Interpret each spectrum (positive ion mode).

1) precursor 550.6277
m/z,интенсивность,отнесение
550.630,1000,precursor
71.086,234,C5H11+
57.071,194,C4H9+
270.279,136,
85.102,134,C6H13+
268.299,128,
60.045,114,
69.071,85,C5H9+
95.086,84,
240.269,83,C16H34N+
81.071,67,
298.311,64,
109.101,52,
92.024,48,
121.102,34,
97.102,28,C7H13+
92.018,25,
135.117,25,
83.086,24,C6H11+
67.055,23,
269.304,19,
93.071,19,
284.331,18,C19H42N+
491.474,16,
123.117,16,
340.395,16,C23H50N+
107.086,15,
243.109,15,
200.853,14,
133.102,14,
59.061,13,
199.237,13,
58.911,13,
72.075,11,
Assignment: Best ion formula, uncertain: C38H80N+. Class: Organonitrogen compounds. (p = 0.84). Retention time: 16.6 min.

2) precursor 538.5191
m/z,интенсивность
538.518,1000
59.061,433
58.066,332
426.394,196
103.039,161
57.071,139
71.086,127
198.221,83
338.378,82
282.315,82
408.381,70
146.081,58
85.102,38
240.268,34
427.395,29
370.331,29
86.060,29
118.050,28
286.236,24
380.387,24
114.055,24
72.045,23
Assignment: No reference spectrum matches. No formula scored well. Small ions: 146.081 C6H12NO3+, 118.050 C4H8NO3+, 114.055 C5H8NO2+, 103.039 C4H7O3+, 86.060 C4H8NO+, 85.102 C6H13+, 72.045 C3H6NO+, 71.086 C5H11+. Retention time: 16.6 min.

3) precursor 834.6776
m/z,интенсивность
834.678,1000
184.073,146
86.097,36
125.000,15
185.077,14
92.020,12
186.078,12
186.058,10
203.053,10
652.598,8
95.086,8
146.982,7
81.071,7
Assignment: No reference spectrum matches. No formula scored well. Small ions: 95.086 C7H11+, 86.097 C5H12N+. Retention time: 16.6 min.

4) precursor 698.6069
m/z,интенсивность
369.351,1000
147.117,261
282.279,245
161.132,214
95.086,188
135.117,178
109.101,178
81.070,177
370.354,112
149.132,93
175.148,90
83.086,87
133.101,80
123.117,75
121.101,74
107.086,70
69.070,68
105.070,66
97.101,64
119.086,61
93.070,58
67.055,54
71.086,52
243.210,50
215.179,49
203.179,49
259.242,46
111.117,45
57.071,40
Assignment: The ion is C45H80NO4+. Retention time: 16.6 min.

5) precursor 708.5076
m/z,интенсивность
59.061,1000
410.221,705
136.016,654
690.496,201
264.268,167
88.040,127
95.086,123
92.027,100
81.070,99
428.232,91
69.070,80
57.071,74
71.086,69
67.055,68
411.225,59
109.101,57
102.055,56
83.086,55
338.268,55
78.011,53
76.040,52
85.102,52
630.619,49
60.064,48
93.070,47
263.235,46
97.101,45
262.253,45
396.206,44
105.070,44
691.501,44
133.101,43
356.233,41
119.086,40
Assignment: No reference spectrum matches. No formula scored well. Small ions: 109.101 C8H13+, 102.055 C4H8NO2+, 95.086 C7H11+, 88.040 C3H6NO2+, 85.102 C6H13+, 83.086 C6H11+, 81.070 C6H9+, 76.040 C2H6NO2+, 71.086 C5H11+, 69.070 C5H9+, 67.055 C5H7+. Retention time: 16.6 min.

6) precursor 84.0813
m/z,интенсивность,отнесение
55.055,1000,C4H7+ (loss of CH3N)
84.081,329,precursor
53.003,281,
56.058,52,
55.019,46,
Assignment: Best ion formula, uncertain: C5H10N+. (p = 0.85). Retention time: 16.6 min.

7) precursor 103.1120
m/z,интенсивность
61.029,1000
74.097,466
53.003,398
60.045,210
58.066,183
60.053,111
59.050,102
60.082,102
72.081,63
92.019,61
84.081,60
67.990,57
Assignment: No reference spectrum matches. No formula scored well. Small ions: 74.097 C4H12N+, 72.081 C4H10N+. Retention time: 16.6 min.

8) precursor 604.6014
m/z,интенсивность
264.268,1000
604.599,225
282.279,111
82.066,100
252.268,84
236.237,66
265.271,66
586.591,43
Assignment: The ion is C40H78NO2+. Retention time: 16.6 min.

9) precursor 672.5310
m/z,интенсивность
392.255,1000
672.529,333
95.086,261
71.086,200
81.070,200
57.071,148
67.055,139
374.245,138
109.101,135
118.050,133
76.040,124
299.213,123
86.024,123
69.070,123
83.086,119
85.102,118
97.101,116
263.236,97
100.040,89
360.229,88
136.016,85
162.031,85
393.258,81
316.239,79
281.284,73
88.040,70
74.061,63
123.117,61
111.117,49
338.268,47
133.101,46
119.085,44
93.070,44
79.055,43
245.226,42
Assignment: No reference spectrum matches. No formula scored well. Small ions: 123.117 C9H15+, 118.050 C4H8NO3+, 109.101 C8H13+, 100.040 C4H6NO2+, 97.101 C7H13+, 95.086 C7H11+, 88.040 C3H6NO2+, 86.024 C3H4NO2+, 85.102 C6H13+, 83.086 C6H11+, 81.070 C6H9+, 76.040 C2H6NO2+, 74.061 C3H8NO+, 71.086 C5H11+, 69.070 C5H9+, 67.055 C5H7+. Retention time: 16.6 min.

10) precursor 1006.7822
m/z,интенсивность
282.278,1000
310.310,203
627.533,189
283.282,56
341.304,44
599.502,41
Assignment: The ion is C59H109NO9P+. Retention time: 16.6 min.

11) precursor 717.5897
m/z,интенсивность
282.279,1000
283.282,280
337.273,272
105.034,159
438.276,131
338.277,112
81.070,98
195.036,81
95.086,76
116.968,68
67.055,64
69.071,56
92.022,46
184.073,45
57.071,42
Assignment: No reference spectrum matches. No formula scored well. Small ions: 95.086 C7H11+, 81.070 C6H9+, 69.071 C5H9+. Retention time: 16.6 min.

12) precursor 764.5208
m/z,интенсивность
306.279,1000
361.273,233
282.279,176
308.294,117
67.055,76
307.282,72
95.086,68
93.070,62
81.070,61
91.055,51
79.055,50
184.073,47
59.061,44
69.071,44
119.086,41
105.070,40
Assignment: Best ion formula, uncertain: C43H75NO8P+. Retention time: 16.6 min.

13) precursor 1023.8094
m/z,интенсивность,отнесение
282.279,1000,C18H36NO+
627.534,236,
310.310,203,C20H40NO+
184.073,175,C5H15NO4P+
283.282,64,
599.502,57,C34H67N2O6+
341.305,46,C21H41O3+
95.086,41,C7H11+
Assignment: Best ion formula, uncertain: C59H112N2O9P+. This ion alone may not settle the call. (p = 0.85). Retention time: 16.6 min.

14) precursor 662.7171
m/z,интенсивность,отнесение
662.717,1000,precursor
495.265,126,
57.071,121,C4H9+
71.086,96,C5H11+
95.086,74,C7H11+
81.070,74,C6H9+
439.203,70,
607.393,62,
327.078,55,
278.284,54,C19H36N+
85.101,53,C6H13+
383.140,53,
69.071,52,C5H9+
60.045,49,C2H6NO+
83.086,47,C6H11+
109.101,45,C8H13+
67.055,43,C5H7+
97.101,36,C7H13+
322.311,32,
551.329,30,
55.055,25,C4H7+
78.011,22,
340.395,22,C23H50N+
630.479,19,
79.055,18,C6H7+
644.631,18,
92.024,12,
369.352,11,
123.117,11,C9H15+
82.066,11,C5H8N+
92.019,10,
93.070,9,C7H9+
107.086,9,C8H11+
280.264,9,
354.376,9,
278.252,9,
Assignment: Ion C45H92NO+, likely [M+H]+ of C45H91NO; structure open. A better scan would help confirm this. (p = 0.76). Retention time: 16.6 min.
Chance of each structure for C45H91NO [M+H]+: CCCCCCCCCCCCCCCCCCCCCCN(C)C(=O)CCCCCCCCCCCCCCCCCCCCC (in silico), p=0.12; not listed, p=0.88

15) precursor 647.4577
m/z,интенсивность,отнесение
647.458,1000,precursor
147.117,278,C11H15+
57.071,184,C4H9+
235.051,181,C12H12O3P+
291.114,167,C16H20O3P+
441.290,157,
347.177,131,C20H28O3P+
71.941,44,
385.228,32,
591.395,32,
189.164,31,C14H21+
91.055,30,C7H7+
264.268,25,
630.615,22,
161.132,21,C12H17+
133.101,19,C10H13+
92.019,18,
148.120,17,
71.936,16,
105.070,15,C8H9+
Assignment: Tentatively Irgafos 168, CC(C)(C)c1ccc(OP(Oc2ccc(C(C)(C)C)cc2C(C)(C)C)Oc2ccc(C(C)(C)C)cc2C(C)(C)C)c(C(C)(C)C)c1 (C42H63O3P, [M+H]+). (p = 0.50). Retention time: 16.6 min.
Chance of each structure for C42H63O3P [M+H]+: Irgafos 168, CC(C)(C)c1ccc(OP(Oc2ccc(C(C)(C)C)cc2C(C)(C)C)Oc2ccc(C(C)(C)C)cc2C(C)(C)C)c(C(C)(C)C)c1, p=0.50; tris(3,5-ditert-butylphenyl) phosphite, CC(C)(C)c1cc(OP(Oc2cc(C(C)(C)C)cc(C(C)(C)C)c2)Oc2cc(C(C)(C)C)cc(C(C)(C)C)c2)cc(C(C)(C)C)c1, p=0.07; not listed, p=0.43

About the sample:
Source: Homo sapiens
Mass spectrometer: Q-Exactive MS
Study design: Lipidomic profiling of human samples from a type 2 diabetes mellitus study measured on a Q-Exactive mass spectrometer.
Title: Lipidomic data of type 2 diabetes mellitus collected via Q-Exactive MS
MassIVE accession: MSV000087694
